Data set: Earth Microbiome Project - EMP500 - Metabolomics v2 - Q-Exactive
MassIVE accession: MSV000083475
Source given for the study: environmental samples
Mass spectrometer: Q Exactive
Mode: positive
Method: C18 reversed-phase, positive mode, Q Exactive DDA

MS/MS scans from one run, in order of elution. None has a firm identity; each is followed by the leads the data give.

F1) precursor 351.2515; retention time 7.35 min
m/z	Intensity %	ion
351.252	100	C21H35O4+ precursor
277.216	63	C18H29O2+ loss of C3H6O2
81.070	60	C6H9+
67.055	58	C5H7+
107.086	54	C8H11+
93.070	52	C7H9+
95.085	50	C7H11+
71.086	42	C5H11+
109.101	42	C8H13+
121.101	40
69.070	39	C5H9+
319.227	38	C20H31O3+ loss of CH4O
99.081	38	C6H11O+
135.117	36
79.054	36	C6H7+
149.132	35	C11H17+
151.112	34	C10H15O+
119.086	34	C9H11+
179.143	33	C12H19O+ loss of C9H16O3
147.117	29
161.132	29	C12H17+ loss of C9H18O4
259.205	29	C18H27O+ loss of C3H8O3
ID: Tentative composition C21H35O4+. Estimated probability 0.80.

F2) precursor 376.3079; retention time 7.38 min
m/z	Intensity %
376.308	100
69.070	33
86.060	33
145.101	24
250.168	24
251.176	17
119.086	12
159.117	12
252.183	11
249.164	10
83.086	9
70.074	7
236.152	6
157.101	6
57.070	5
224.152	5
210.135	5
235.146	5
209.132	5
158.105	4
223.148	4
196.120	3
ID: The ion is C28H39+. The selected precursor is its M+1 isotope peak. Estimated probability 0.94.

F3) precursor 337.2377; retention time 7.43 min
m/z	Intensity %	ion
81.070	100	C6H9+
95.085	88	C7H11+
67.055	66	C5H7+
69.070	52	C5H9+
109.101	47	C8H13+
83.086	39	C6H11+
93.070	29	C7H9+
55.055	27	C4H7+
123.117	27	C9H15+
57.034	26	C3H5O+
107.085	24	C8H11+
97.101	23	C7H13+
121.101	23
263.237	18	C18H31O+ loss of C2H2O3
133.101	18
79.054	17	C6H7+
305.211	16	C19H29O3+ loss of CH4O
119.085	15	C9H11+
147.117	15
337.236	14	C20H33O4+ precursor
135.117	14
161.132	14	C12H17+ loss of C8H16O4
ID: The ion is C20H33O4+. A better scan would help confirm this. Estimated probability 0.95.
